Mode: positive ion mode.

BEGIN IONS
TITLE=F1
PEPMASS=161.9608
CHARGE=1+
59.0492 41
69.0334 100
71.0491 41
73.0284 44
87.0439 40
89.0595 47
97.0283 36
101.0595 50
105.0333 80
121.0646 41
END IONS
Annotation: No confident match or formula. Retention 332 s.

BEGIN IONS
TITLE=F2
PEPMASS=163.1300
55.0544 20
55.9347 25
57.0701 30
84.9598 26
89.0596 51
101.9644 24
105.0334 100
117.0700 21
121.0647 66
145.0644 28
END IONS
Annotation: Low-mass fragments fit 89.0596 C4H9O2+. Commonly read as 89.0596 (polyethylene glycol unit), though other structures fit. Retention 333 s.

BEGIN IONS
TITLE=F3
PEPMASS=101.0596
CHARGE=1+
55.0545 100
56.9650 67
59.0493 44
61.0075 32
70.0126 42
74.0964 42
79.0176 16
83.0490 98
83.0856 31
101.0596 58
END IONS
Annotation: Ion C5H9O2+, likely [M+H]+ of C5H8O2; structure open. Retention 333 s.

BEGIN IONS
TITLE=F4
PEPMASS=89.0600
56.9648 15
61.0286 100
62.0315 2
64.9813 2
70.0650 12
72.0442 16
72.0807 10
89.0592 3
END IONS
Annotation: Precursor loses C2H4 to 61.0286. Low-mass fragments fit 61.0286 C2H5O2+. Retention 335 s.

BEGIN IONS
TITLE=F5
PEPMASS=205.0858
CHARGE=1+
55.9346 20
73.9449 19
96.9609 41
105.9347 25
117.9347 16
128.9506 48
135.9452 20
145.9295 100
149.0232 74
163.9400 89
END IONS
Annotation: Best ion formula, uncertain: C12H13O3+. Much of the strong signal is not assigned to this ion. Retention 335 s.

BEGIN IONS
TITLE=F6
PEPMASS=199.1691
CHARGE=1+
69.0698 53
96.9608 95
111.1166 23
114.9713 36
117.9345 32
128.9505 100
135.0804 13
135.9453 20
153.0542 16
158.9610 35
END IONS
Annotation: Ion C12H23O2+, likely [M+H]+ of C12H22O2; structure open. Much of the strong signal is not assigned to this ion. Retention 335 s.

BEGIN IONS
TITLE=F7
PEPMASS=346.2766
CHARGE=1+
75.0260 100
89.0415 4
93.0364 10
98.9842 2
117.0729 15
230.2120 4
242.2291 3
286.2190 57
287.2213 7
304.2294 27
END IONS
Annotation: Precursor loses C3H6 to 304.2294. Candidate ion formulas, none certain: C19H40NO2S+ (82% of fragment height). Retention 335 s.

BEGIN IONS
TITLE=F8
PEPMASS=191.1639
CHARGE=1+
57.0701 15 C4H9+
59.0493 100 C3H7O+
73.0647 15 C4H9O+
95.0852 6 C7H11+
101.0596 20 C5H9O2+
105.9628 31
113.9404 7
125.9639 8
149.9520 13
154.9664 11
END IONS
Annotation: Ion C10H23O3+, likely [M+H]+ of C10H22O3; structure open. Retention 336 s.
Candidates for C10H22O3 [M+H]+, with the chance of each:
18% 1-(1-butoxypropan-2-yloxy)propan-2-ol, CCCCOCC(C)OCC(C)O
5% 2-(2-butoxypropoxy)propan-1-ol, CCCCOC(C)COC(C)CO
77% other

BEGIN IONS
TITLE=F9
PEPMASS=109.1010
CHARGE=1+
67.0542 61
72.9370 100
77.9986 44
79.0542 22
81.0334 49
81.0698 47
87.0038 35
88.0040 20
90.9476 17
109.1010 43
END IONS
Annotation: Best ion formula, uncertain: C8H13+. Retention 336 s.

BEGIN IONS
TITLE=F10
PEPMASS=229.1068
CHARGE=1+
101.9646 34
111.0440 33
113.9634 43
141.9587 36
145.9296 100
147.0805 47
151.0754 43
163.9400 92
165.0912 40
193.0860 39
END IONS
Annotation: Ion C11H17O5+, likely [M+H]+ of C11H16O5; structure open. Much of the strong signal is not assigned to this ion. Retention 337 s.

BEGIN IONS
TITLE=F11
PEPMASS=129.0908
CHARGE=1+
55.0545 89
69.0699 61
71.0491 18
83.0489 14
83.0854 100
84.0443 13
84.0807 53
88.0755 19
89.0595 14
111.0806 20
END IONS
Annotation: Precursor loses H2O to 111.0806, CH2O2 to 83.0854, C2H6O to 83.0489, C2H4O2 to 69.0699. Low-mass fragments fit 111.0806 C7H11O+, 89.0595 C4H9O2+, 88.0755 C4H10NO+, 84.0807 C5H10N+, 84.0443 C4H6NO+, 83.0854 C6H11+, 83.0489 C5H7O+, 71.0491 C4H7O+, 69.0699 C5H9+, 55.0545 C4H7+. Commonly read as 84.0807 (lysine or pipecolate immonium), though other structures fit. Retention 338 s.

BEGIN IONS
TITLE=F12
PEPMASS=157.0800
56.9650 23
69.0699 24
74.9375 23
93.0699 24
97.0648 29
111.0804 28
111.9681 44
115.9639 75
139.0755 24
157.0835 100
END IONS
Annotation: Low-mass fragments fit 93.0699 C7H9+, 69.0699 C5H9+. Retention 339 s.

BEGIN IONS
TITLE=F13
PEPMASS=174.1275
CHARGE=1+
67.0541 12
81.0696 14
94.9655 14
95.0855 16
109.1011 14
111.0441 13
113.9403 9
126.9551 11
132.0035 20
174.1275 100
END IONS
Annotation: Best ion formula, uncertain: C12H16N+. This scan alone may not settle the call. Retention 340 s.

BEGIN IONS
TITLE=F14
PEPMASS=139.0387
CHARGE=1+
56.9650 25
65.0386 35 C5H5+
83.0490 25 C5H7O+
84.9595 23
93.0333 44 C6H5O+
93.0697 25
98.9613 27
111.0439 100 C6H7O2+
121.0282 17 C7H5O2+
139.0388 43 C7H7O3+ precursor
END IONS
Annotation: Tentatively 3,4-Dihydroxybenzaldehyde, O=Cc1ccc(O)c(O)c1 (C7H6O3, [M+H]+). Retention 341 s.
Candidates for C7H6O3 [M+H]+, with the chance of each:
59% 3,4-Dihydroxybenzaldehyde, O=Cc1ccc(O)c(O)c1
6% 2,3-Dihydroxybenzaldehyde, O=Cc1cccc(O)c1O
4% 2,5-Dihydroxybenzaldehyde, O=Cc1cc(O)ccc1O
31% other

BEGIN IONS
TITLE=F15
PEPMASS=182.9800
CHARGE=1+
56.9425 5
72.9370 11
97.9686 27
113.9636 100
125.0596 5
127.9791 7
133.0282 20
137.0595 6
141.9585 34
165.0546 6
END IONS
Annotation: Reads as inorganic or metal-containing ion. Retention 341 s.

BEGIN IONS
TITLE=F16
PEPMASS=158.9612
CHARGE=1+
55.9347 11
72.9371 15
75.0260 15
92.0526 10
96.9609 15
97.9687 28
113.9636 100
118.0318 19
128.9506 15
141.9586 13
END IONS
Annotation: Reads as inorganic or metal-containing ion. Retention 342 s.

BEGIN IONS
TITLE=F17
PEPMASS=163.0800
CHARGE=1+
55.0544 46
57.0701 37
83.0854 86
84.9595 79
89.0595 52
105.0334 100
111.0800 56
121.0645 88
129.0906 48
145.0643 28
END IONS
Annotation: Low-mass fragments fit 129.0906 C7H13O2+, 89.0595 C4H9O2+, 83.0854 C6H11+, 57.0701 C4H9+, 55.0544 C4H7+. Commonly read as 89.0595 (polyethylene glycol unit), though other structures fit. Retention 342 s.

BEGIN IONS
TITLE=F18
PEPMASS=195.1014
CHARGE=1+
81.0334 100 C5H5O+
89.0597 12
109.0283 31 C6H5O2+
111.0438 14 C6H7O2+
113.9404 17
113.9635 11
126.9719 12
163.0751 40 C10H11O2+
177.0908 16 C11H13O2+
177.1635 18
END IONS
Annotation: Ion C11H15O3+, likely [M+H]+ of C11H14O3; structure open. Retention 343 s.

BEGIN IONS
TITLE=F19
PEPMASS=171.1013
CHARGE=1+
89.9398 26
93.0698 45 C7H9+
107.0853 61 C8H11+
111.0804 32 C7H11O+
125.0959 72 C8H13O+
128.9508 25
130.9663 100
135.0801 42 C9H11O+
153.0907 49 C9H13O2+
171.0995 33 C9H15O3+ precursor
END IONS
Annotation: Ion C9H15O3+, likely [M+H]+ of C9H14O3; structure open. Retention 343 s.

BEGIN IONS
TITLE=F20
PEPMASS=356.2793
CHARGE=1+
73.0465 9
118.0776 20 C9H10+•
159.1163 3
160.1245 6
161.0958 100 C11H13O+
162.0992 6
176.1196 36 C12H16O+•
177.0909 42 C11H13O2+
249.1846 88
250.1888 6
END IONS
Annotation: Tentatively 1,4-bis(2-tert-butylperoxypropan-2-yl)benzene, CC(C)(C)OOC(C)(C)c1ccc(C(C)(C)OOC(C)(C)C)cc1 (C20H34O4, [M+NH4]+). Retention 343 s.
Candidates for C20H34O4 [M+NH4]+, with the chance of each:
57% 1,4-bis(2-tert-butylperoxypropan-2-yl)benzene, CC(C)(C)OOC(C)(C)c1ccc(C(C)(C)OOC(C)(C)C)cc1
43% other

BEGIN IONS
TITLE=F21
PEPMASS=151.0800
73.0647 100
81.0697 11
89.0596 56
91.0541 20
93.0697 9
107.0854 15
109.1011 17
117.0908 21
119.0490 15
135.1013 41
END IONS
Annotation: Low-mass fragments fit 117.0908 C6H13O2+, 89.0596 C4H9O2+, 73.0647 C4H9O+. Commonly read as 89.0596 (polyethylene glycol unit), though other structures fit. Retention 344 s.

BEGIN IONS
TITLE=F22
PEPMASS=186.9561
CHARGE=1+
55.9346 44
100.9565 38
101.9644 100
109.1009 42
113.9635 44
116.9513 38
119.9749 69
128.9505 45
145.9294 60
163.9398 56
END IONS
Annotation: Reads as inorganic or metal-containing ion. Retention 344 s.

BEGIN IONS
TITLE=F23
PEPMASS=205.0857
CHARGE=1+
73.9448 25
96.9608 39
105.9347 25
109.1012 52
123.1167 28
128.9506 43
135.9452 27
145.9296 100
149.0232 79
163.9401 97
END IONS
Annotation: Best ion formula, uncertain: C12H13O3+. Much of the strong signal is not assigned to this ion. Retention 345 s.

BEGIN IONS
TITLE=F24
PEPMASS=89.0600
56.9649 13
61.0285 100 C2H5O2+
70.0651 9
72.0442 15
72.0806 4
89.0597 3 C4H9O2+ precursor
END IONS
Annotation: [M+H]+ of C4H8O2, probably Ethyl acetate, CCOC(C)=O. Retention 345 s.
Candidates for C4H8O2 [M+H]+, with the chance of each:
73% Ethyl acetate, CCOC(C)=O
27% other

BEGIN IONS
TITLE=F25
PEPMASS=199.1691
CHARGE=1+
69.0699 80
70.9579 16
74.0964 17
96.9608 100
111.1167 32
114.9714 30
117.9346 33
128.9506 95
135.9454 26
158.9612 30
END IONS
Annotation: Ion C12H23O2+, likely [M+H]+ of C12H22O2; structure open. Much of the strong signal is not assigned to this ion. Retention 346 s.

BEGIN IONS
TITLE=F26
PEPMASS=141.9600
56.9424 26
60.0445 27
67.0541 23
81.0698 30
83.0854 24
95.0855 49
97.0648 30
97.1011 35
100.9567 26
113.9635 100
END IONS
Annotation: No annotation. Retention 346 s.

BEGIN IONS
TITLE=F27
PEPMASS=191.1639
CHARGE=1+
57.0701 17 C4H9+
59.0493 100 C3H7O+
73.0647 14 C4H9O+
95.0854 11 C7H11+
101.0596 15 C5H9O2+
105.9629 30
113.9402 5
125.9638 6
149.9524 13
154.9662 8
END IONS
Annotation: Ion C10H23O3+, likely [M+H]+ of C10H22O3; structure open. Retention 346 s.
Candidates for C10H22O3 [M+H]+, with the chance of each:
18% 1-(1-butoxypropan-2-yloxy)propan-2-ol, CCCCOCC(C)OCC(C)O
5% 2-(2-butoxypropoxy)propan-1-ol, CCCCOC(C)COC(C)CO
77% other

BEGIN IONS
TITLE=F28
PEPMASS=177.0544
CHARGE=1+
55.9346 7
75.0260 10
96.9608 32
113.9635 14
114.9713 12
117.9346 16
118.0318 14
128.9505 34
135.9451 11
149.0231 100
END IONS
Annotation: [M+H-H2O]+ of C10H10O4; probably Monoethyl phthalate, CCOC(=O)c1ccccc1C(=O)O or a near isomer. Much of the strong signal is not assigned to this ion. Retention 347 s.

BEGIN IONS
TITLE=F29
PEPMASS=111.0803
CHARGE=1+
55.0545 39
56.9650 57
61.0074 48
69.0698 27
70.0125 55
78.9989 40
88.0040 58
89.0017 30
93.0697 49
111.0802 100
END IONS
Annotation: Ion C7H11O+, likely [M+H]+ of C7H10O; structure open. Retention 347 s.

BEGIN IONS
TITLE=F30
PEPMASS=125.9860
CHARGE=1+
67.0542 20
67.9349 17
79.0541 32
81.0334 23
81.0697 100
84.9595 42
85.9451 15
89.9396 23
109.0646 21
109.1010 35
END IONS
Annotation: No confident match or formula. Retention 348 s.

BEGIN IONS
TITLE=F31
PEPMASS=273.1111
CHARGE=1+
107.0489 42 C7H7O+
137.0596 100 C8H9O2+
149.0596 20 C9H9O2+
151.0752 7 C9H11O2+
181.0646 23 C13H9O+
185.0483 74
203.0583 37
213.0909 25 C14H13O2+
241.0852 32 C15H13O3+
273.1083 10
END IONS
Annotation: Best ion formula, uncertain: C16H17O4+. Retention 349 s.

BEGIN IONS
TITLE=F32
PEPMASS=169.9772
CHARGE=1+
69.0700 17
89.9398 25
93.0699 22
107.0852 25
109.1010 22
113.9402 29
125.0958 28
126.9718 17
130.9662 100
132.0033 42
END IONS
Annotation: Reads as iron adduct ion (FeC4H6N2O2+). Retention 349 s.

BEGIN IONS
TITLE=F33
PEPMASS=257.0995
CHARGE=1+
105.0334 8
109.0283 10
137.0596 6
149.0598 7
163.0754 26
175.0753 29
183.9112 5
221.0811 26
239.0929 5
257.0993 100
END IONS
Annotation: Composition C10H18NaO6+; not identified further. This ion alone may not settle the call. Retention 350 s.

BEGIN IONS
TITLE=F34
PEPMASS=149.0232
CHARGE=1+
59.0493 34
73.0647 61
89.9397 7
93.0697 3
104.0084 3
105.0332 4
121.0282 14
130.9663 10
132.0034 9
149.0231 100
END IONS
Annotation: Best ion formula, uncertain: C8H5O3+. This scan alone may not settle the call. Retention 350 s.

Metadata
Listed for the study as a whole: Bacteria, Fungi
MS platform: Q Exactive Plus
Study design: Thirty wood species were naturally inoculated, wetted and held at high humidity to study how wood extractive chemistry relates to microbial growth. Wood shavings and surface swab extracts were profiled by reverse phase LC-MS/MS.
Material: wood shavings extract
Extract: 50% methanol soak
Method: reverse phase LC-MS/MS, Q Exactive Plus
Study: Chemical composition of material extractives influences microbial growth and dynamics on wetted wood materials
Keywords: metabolomics, built environment, wood
